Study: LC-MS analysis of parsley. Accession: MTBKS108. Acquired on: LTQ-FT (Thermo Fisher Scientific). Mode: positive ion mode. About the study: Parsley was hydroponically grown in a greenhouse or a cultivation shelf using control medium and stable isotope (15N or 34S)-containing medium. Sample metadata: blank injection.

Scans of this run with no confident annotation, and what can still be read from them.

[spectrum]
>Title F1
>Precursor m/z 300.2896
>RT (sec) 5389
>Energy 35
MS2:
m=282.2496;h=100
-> Ion formula probably C18H38NO2+. A better scan would help confirm this. Some main peaks are unassigned, so the spectrum may be mixed.

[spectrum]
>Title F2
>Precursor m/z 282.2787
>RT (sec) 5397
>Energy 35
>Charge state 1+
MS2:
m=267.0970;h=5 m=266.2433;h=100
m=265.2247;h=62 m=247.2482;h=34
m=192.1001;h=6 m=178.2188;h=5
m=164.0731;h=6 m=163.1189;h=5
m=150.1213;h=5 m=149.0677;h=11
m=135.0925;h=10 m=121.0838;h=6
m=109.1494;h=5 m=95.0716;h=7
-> Ion formula probably C18H36NO+. Another ion of the same compound would help confirm this. Some main peaks are unassigned, so the spectrum may be mixed.

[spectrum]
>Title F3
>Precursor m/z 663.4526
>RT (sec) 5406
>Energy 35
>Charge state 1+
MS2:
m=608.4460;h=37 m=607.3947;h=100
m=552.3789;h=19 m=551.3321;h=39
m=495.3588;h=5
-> Ion formula probably C42H64O4P+. This spectrum alone may not be enough to confirm it.

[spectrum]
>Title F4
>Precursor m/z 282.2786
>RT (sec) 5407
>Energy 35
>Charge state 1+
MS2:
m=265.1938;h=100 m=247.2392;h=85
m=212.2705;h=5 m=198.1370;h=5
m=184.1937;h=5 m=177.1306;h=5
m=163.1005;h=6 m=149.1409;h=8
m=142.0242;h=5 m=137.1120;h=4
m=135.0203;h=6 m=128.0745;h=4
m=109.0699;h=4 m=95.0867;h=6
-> Ion formula probably C18H36NO+. Some main peaks are unassigned, so the spectrum may be mixed.

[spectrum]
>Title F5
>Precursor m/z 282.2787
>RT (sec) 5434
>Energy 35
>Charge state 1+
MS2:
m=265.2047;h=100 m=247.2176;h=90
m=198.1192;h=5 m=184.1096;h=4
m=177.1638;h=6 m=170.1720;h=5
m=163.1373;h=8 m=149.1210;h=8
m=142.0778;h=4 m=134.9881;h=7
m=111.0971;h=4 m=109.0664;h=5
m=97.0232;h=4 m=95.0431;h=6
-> Ion formula probably C18H36NO+. A better scan would help confirm this. Some main peaks are unassigned, so the spectrum may be mixed.

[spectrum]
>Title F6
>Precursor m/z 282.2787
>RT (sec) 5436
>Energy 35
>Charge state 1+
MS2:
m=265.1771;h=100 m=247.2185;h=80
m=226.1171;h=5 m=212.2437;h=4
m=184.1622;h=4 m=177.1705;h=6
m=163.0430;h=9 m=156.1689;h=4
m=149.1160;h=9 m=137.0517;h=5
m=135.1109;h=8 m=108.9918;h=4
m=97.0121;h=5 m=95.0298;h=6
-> Ion formula probably C18H36NO+. A better scan would help confirm this. Some main peaks are unassigned, so the spectrum may be mixed.

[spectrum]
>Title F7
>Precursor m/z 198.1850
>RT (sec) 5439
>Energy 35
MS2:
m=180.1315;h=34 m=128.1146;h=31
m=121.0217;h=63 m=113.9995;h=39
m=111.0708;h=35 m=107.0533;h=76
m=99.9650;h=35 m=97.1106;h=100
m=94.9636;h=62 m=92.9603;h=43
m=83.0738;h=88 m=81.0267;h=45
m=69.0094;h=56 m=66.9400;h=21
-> Ion formula probably C12H24NO+. Some main peaks are unassigned, so the spectrum may be mixed.

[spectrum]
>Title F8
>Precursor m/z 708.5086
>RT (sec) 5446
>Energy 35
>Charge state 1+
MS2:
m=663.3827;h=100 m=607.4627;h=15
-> Ion formula probably C42H72NNaO4P+. Some main peaks are unassigned, so the spectrum may be mixed.

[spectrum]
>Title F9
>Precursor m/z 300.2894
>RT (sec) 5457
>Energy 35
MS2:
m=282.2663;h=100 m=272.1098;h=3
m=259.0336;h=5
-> The ion is C18H38NO2+. Some main peaks are unassigned, so the spectrum may be mixed.

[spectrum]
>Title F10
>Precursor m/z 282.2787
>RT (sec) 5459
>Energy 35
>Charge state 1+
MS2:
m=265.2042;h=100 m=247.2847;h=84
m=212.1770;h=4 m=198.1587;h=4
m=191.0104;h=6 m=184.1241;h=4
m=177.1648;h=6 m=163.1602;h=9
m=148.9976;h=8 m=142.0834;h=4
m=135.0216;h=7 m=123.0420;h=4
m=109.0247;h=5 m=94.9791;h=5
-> The ion is C18H36NO+. A better scan would help confirm this. Some main peaks are unassigned, so the spectrum may be mixed.

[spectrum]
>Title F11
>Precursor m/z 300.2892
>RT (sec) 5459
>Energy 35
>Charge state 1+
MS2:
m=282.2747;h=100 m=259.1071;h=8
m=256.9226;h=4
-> The ion is C18H38NO2+.

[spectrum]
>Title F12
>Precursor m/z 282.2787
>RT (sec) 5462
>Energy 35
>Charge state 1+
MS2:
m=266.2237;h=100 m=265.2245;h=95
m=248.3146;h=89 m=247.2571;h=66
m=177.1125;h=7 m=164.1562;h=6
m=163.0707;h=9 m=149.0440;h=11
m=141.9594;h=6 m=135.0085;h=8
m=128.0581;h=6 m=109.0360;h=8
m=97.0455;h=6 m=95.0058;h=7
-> Ion formula probably C18H36NO+. Some main peaks are unassigned, so the spectrum may be mixed.

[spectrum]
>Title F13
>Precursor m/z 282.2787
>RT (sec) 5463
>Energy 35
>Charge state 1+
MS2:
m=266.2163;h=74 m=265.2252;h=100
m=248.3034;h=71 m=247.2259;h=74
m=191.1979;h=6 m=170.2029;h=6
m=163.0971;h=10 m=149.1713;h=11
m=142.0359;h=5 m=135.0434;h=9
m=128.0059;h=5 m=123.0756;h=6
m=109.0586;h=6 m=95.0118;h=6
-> The ion is C18H36NO+. A better scan would help confirm this. Some main peaks are unassigned, so the spectrum may be mixed.

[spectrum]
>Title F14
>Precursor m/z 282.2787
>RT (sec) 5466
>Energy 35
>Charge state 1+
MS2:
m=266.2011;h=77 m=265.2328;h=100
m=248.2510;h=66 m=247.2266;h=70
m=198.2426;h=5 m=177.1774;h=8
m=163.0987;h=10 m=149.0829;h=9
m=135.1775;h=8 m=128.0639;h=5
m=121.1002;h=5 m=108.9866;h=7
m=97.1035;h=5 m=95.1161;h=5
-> The ion is C18H36NO+. A better scan would help confirm this. Some main peaks are unassigned, so the spectrum may be mixed.

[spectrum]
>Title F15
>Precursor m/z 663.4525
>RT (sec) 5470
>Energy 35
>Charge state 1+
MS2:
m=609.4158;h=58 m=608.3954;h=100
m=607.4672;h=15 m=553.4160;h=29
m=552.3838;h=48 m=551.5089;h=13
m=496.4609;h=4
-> Ranked ion formulas (unconfirmed): C44H59N2O3+ (64% of fragment height). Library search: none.

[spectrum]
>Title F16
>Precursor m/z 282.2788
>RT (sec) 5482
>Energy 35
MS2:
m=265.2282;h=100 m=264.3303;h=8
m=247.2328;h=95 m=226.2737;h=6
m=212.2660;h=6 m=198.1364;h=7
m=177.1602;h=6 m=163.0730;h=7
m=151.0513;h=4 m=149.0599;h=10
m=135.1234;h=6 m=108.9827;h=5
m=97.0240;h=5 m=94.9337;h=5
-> Ion formula probably C18H36NO+. Some main peaks are unassigned, so the spectrum may be mixed.

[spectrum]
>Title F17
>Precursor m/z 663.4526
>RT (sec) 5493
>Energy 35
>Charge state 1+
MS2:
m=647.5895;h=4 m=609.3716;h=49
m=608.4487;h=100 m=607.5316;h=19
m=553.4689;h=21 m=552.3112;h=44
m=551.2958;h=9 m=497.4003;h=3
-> Ion formula probably C42H64O4P+. A better scan would help confirm this. Some main peaks are unassigned, so the spectrum may be mixed.

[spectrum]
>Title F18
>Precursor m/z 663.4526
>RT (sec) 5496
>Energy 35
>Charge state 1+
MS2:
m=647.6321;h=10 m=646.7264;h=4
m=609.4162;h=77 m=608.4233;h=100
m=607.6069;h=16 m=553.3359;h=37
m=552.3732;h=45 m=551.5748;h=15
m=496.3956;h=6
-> Ion formula probably C42H64O4P+. A better scan would help confirm this.

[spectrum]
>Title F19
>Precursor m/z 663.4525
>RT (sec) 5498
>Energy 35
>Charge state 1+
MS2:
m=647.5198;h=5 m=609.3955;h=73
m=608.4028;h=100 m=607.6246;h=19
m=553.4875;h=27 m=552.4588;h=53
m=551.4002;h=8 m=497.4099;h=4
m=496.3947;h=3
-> Ion formula probably C42H64O4P+. A better scan would help confirm this.

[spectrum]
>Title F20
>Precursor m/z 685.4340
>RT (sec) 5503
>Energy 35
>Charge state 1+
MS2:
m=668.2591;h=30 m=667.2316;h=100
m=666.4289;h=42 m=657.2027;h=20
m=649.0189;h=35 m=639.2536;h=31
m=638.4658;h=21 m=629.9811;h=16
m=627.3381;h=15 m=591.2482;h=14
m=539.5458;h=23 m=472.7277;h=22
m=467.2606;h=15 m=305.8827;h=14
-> Ion formula probably C42H63NaO4P+. Another ion of the same compound would help confirm this. Some main peaks are unassigned, so the spectrum may be mixed.

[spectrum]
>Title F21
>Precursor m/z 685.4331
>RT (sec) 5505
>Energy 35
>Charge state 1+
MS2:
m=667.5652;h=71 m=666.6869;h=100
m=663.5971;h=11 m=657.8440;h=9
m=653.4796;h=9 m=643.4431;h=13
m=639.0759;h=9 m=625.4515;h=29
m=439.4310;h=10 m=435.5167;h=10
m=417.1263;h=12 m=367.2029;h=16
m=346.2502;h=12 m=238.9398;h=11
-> Ion formula probably C42H63NaO4P+. Another ion of the same compound would help confirm this. Some main peaks are unassigned, so the spectrum may be mixed.

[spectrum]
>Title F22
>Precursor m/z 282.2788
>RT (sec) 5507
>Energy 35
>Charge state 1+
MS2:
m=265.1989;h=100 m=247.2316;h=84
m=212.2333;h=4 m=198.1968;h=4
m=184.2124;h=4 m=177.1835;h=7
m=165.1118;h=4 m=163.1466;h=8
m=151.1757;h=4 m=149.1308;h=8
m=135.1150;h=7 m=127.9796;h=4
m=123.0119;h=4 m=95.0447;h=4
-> Ion formula probably C18H36NO+. Another ion of the same compound would help confirm this. Some main peaks are unassigned, so the spectrum may be mixed.

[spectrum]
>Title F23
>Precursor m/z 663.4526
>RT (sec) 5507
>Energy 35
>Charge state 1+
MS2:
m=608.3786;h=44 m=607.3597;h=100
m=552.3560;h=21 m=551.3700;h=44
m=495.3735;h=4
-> Ion formula probably C42H64O4P+. A better scan would help confirm this. Some main peaks are unassigned, so the spectrum may be mixed.

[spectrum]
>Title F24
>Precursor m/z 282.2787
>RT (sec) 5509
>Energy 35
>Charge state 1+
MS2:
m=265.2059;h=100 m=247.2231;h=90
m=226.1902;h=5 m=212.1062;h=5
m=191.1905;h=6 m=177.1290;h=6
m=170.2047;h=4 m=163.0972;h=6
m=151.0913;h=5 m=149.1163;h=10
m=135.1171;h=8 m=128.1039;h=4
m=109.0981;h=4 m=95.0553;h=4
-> Ion formula probably C18H36NO+. Another ion of the same compound would help confirm this. Some main peaks are unassigned, so the spectrum may be mixed.

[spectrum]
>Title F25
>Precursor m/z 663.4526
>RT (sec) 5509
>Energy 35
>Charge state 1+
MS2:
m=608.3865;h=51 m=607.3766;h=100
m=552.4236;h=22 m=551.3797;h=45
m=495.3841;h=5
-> Ion formula probably C42H64O4P+. A better scan would help confirm this. Some main peaks are unassigned, so the spectrum may be mixed.

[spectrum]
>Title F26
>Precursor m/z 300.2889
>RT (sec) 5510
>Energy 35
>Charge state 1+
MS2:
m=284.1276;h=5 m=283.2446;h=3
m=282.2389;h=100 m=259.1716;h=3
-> Ion formula probably C18H38NO2+. A better scan would help confirm this. Some main peaks are unassigned, so the spectrum may be mixed.

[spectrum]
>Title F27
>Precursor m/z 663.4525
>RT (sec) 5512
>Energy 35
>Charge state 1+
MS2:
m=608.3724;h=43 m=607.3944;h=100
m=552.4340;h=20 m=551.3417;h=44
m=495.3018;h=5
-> Ion formula probably C42H64O4P+. A better scan would help confirm this.

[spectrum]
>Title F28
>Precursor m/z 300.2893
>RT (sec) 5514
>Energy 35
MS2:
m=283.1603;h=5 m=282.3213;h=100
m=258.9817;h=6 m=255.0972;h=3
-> Ion formula probably C18H38NO2+. Some main peaks are unassigned, so the spectrum may be mixed.

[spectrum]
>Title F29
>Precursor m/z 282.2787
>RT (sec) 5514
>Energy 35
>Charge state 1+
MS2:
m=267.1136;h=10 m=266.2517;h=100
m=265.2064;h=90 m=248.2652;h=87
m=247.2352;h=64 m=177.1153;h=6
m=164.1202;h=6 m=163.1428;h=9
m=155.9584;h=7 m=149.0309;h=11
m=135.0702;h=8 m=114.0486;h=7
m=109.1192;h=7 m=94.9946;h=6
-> Ion formula probably C18H36NO+. Another ion of the same compound would help confirm this. Some main peaks are unassigned, so the spectrum may be mixed.
